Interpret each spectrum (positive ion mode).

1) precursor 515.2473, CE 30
> 70.065 23
> 72.081 26
> 86.097 49 "C5H12N+"
> 104.107 871 "C5H14NO+"
> 125.000 47
> 171.113 15
> 184.073 58
> 258.110 999 "C12H18O6+•"
> 258.133 21
> 302.135 19
Identity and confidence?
Composition C21H35N6O9+; not identified further. This scan alone may not settle the call. The spectrum may be mixed. Retention 479 s.

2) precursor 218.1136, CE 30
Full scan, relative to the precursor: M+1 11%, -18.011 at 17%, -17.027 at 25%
> 83.061 321 "C4H7N2+"
> 84.045 451 "C4H6NO+"
> 90.055 537 "C3H8NO2+"
> 101.071 68 "C4H9N2O+"
> 154.098 41 "C7H12N3O+ (loss of CH2O2 + H2O)"
> 155.082 186 "C7H11N2O2+ (loss of CH5NO2)"
> 156.065 30
> 183.076 49 "C8H11N2O3+ (loss of H2O + NH3)"
> 200.103 999 "C8H14N3O3+ (loss of H2O)"
> 201.087 653 "C8H13N2O4+ (loss of NH3)"
Best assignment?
Tentatively H-Gln-Ala-OH, CC(NC(=O)C(N)CCC(N)=O)C(=O)O or a related isomer (C8H15N3O4, [M+H]+). Retention 479 s.
Candidates for C8H15N3O4 [M+H]+, with the chance of each: H-Gln-Ala-OH, CC(NC(=O)C(N)CCC(N)=O)C(=O)O, p=53%; something else, p=47%

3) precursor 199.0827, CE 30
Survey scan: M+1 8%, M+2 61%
> 60.081 45
> 95.061 117 "C5H7N2+"
> 96.064 80
> 110.071 838 "C5H8N3+ histidine immonium"
> 125.000 80
> 136.051 49 "C6H6N3O+ (loss of CH5NO2)"
> 155.138 98
> 156.077 999 "C6H10N3O2+ (loss of HNCO)"
> 182.056 372 "C7H8N3O3+ (loss of NH3)"
> 199.083 85 "C7H11N4O3+ precursor"
Best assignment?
[M+H]+ of C7H10N4O3, probably 2-(carbamoylamino)-3-(1H-imidazol-5-yl)propanoic acid, NC(=O)NC(Cc1cnc[nH]1)C(=O)O. Likely class: Carboxylic acids and derivatives. Retention 477 s.
Candidates for C7H10N4O3 [M+H]+, with the chance of each: 2-(carbamoylamino)-3-(1H-imidazol-5-yl)propanoic acid, NC(=O)NC(Cc1cnc[nH]1)C(=O)O, p=73%; something else, p=27%

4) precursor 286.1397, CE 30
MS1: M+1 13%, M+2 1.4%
> 68.050 12
> 70.065 735 "C4H8N+"
> 72.081 11
> 86.061 216 "C4H8NO+"
> 114.055 32
> 142.050 30
> 189.087 999 "C7H13N2O4+ (loss of C5H7NO)"
> 211.108 25
> 286.140 989 "C12H20N3O5+ precursor"
What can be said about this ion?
Likely O=C(O)CNC(=O)C1CC(O)CN1C(=O)C1CCCN1 or a close isomer (C12H19N3O5, [M+H]+). Retention 481 s.
Candidates for C12H19N3O5 [M+H]+, with the chance of each: O=C(O)CNC(=O)C1CC(O)CN1C(=O)C1CCCN1, p=71%; something else, p=29%

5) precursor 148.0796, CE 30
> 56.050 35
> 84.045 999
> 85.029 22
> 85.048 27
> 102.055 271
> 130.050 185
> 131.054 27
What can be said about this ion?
[M+H]+ of C5H10N2O3, probably Glutamine, NC(=O)CCC(N)C(=O)O. Likely class: Carboxylic acids and derivatives. What was isolated is the M+1 isotope of that ion. The spectrum may be mixed. Retention 469 s.

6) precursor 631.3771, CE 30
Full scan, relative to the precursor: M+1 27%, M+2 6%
> 70.065 78 "C4H8N+"
> 86.097 238 "C5H12N+"
> 116.071 40 "C5H10NO2+"
> 158.093 41 "C6H12N3O2+"
> 175.119 111 "C6H15N4O2+"
> 199.181 77 "C11H23N2O+"
> 203.103 47 "C8H15N2O4+"
> 231.098 42 "C9H15N2O5+"
> 258.110 42 "C11H12N7O+"
> 631.378 999 "C27H51N8O9+ precursor"
Annotation?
C27H51N8O9+; most likely C27H50N8O9 as [M+H]+. No structure assigned. Retention 476 s.

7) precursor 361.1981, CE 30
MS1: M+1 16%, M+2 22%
> 60.056 57
> 70.065 101 "C4H8N+"
> 86.097 68 "C5H12N+"
> 133.061 70 "C4H9N2O3+"
> 159.092 157 "C10H11N2+"
> 175.119 245 "C6H15N4O2+"
> 201.123 76 "C9H17N2O3+"
> 299.150 60 "C16H19N4O2+ (loss of CH6N2O)"
> 344.172 55 "C17H22N5O3+ (loss of NH3)"
> 361.198 999 "C17H25N6O3+ precursor"
What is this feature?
Tentatively tryptophylarginine, NC(N)=NCCCC(NC(=O)C(N)Cc1c[nH]c2ccccc12)C(=O)O or a related isomer (C17H24N6O3, [M+H]+). Retention 473 s.
Candidates for C17H24N6O3 [M+H]+, with the chance of each: tryptophylarginine, NC(N)=NCCCC(NC(=O)C(N)Cc1c[nH]c2ccccc12)C(=O)O, p=59%; N=C(N)NCCCC(N)C(=O)NC(Cc1c[nH]c2ccccc12)C(=O)O, p=11%; something else, p=30%

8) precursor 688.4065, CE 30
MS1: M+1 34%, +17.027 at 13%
> 70.065 238 "C4H8N+"
> 72.081 88 "C4H10N+"
> 86.097 675 "C5H12N+"
> 129.102 109 "C6H13N2O+"
> 147.113 137 "C6H15N2O2+"
> 183.113 193 "C9H15N2O2+"
> 201.123 117 "C9H17N2O3+"
> 244.166 494 "C11H22N3O3+"
> 296.197 166 "C15H26N3O3+"
> 688.407 999 "C31H58N7O8S+ precursor"
Annotation?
Best ion formula, uncertain: C31H58N7O8S+. Retention 470 s.
Candidates for C31H57N7O8S [M+H]+, with the chance of each: CCC(C)C(NC(=O)C(NC(=O)C(N)C(C)C)C(C)O)C(=O)NC(CCSC)C(=O)N1CCCC1C(=O)NC(CCCCN)C(=O)O, p=21%; something else, p=79%

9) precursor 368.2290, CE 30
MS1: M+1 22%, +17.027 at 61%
> 72.081 56 "C4H10N+"
> 86.097 210 "C5H12N+"
> 110.071 254 "C5H8N3+"
> 156.077 999 "C6H10N3O2+"
> 185.165 70 "C10H21N2O+"
> 213.160 20
> 237.136 19
> 255.145 85 "C11H19N4O3+"
> 350.220 18
> 368.230 391 "C17H30N5O4+ precursor"
Identity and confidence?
C17H30N5O4+; most likely C17H29N5O4 as [M+H]+. No structure assigned. Retention 480 s.
Candidates for C17H29N5O4 [M+H]+, with the chance of each: CCC(C)C(N)C(=O)NC(C(=O)NC(Cc1cnc[nH]1)C(=O)O)C(C)C, p=30%; CC(C)CC(N)C(=O)NC(C(=O)NC(Cc1cnc[nH]1)C(=O)O)C(C)C, p=3%; something else, p=67%

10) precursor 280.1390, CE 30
> 72.081 76 "C4H10N+"
> 86.097 133 "C5H12N+"
> 104.107 617 "C5H14NO+"
> 118.086 56 "C5H12NO2+"
> 216.123 171 "C10H18NO4+ (loss of CH2O2 + H2O)"
> 221.019 999
> 234.134 56 "C10H20NO5+ (loss of CH2O2)"
> 244.118 148 "C11H18NO5+ (loss of 2 H2O)"
> 262.129 481 "C11H20NO6+ (loss of H2O)"
> 280.138 114 "C11H22NO7+ precursor"
Annotation?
C11H22NO7+; most likely C11H21NO7 as [M+H]+. No structure assigned. Likely class: Carboxylic acids and derivatives. The spectrum may be mixed. Retention 479 s.
Candidates for C11H21NO7 [M+H]+, with the chance of each: N-(1-Deoxy-1-fructosyl)valine, CC(C)C(NCC1(O)OC(CO)C(O)C1O)C(=O)O, p=7%; N-(1-deoxy-fructopyranos-1-yl)-valine betaine, CC(C)C(NCC1(O)OCC(O)C(O)C1O)C(=O)O, p=6%; CC(C)C(NC(C=O)C(O)C(O)C(O)CO)C(=O)O, p=5%; CC(C)C(NCC(=O)C(O)C(O)C(O)CO)C(=O)O, p=5%; something else, p=77%

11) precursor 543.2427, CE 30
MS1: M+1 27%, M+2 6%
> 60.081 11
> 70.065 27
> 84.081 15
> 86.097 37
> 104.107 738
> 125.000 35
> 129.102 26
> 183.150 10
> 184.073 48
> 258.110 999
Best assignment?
Small ions: 104.107 C5H14NO+. Often a marker: 104.107 (choline); isomers are possible. Tentative formulas, best first: C25H36N4NaO8+ 0.24. Retention 480 s.

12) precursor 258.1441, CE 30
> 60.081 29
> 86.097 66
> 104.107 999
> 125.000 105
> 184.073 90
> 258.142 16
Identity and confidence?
Small ions: 104.107 C5H14NO+, 86.097 C5H12N+. Often a marker: 104.107 (choline); isomers are possible. The spectrum may be mixed. Retention 478 s.

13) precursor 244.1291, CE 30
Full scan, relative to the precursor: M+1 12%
> 70.065 999 "C4H8N+"
> 83.061 28
> 84.045 47 "C4H6NO+"
> 101.071 21
> 116.071 59 "C5H10NO2+"
> 130.050 158 "C5H8NO3+"
> 147.077 454 "C5H11N2O3+ (loss of C5H7NO)"
> 226.119 124 "C10H16N3O3+ (loss of H2O)"
> 227.103 199 "C10H15N2O4+ (loss of NH3)"
> 244.129 762 "C10H18N3O4+ precursor"
Best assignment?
Likely Pro-Gln, NC(=O)CCC(NC(=O)C1CCCN1)C(=O)O or a close isomer (C10H17N3O4, [M+H]+). Retention 472 s.
Candidates for C10H17N3O4 [M+H]+, with the chance of each: Pro-Gln, NC(=O)CCC(NC(=O)C1CCCN1)C(=O)O, p=83%; something else, p=17%

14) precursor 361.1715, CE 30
> 70.065 846 "C4H8N+"
> 100.051 461 "C3H6N3O+"
> 112.087 408 "C5H10N3+"
> 115.087 343 "C5H11N2O+"
> 116.071 546 "C5H10NO2+"
> 158.093 999 "C6H12N3O2+"
> 175.119 702 "C6H15N4O2+"
> 198.088 227 "C8H12N3O3+"
> 215.114 560 "C8H15N4O3+"
> 343.168 324
Annotation?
C14H25N4O7+; most likely C14H24N4O7 as [M+H]+. No structure assigned. This scan alone may not settle the call. The spectrum may be mixed. Retention 481 s.
Candidates for C14H24N4O7 [M+H]+, with the chance of each: CC(=O)NC(CCCN=C1NC(=O)C(CC(O)C(O)CO)N1)C(=O)O (in silico), p=11%; CC(=O)NC(CCCN=C1NC(C)(O)C(O)C(C)(C(=O)O)N1)C(=O)O, p=4%; something else, p=85%

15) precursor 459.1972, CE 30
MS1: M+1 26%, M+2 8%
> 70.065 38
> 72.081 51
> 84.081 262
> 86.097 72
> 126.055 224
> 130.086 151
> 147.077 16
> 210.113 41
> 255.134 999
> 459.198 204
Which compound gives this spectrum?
Tentative formulas, best first: C20H31N2O10+ 0.86. If C20H31N2O10+: fragments: 255.134 C12H19N2O4+, 210.113 C11H16NO3+, 130.086 C6H12NO2+, 126.055 C6H8NO2+, 86.097 C5H12N+, 84.081 C5H10N+, 72.081 C4H10N+. Retention 477 s.

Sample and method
Instrument: Thermo Q Exactive HF hybrid Orbitrap
Sample metadata: run type: pooled QC; material: Feces; chromatography: HILIC; XBridge BEH Amide (100 x 2.1mm,2.5um)
Study: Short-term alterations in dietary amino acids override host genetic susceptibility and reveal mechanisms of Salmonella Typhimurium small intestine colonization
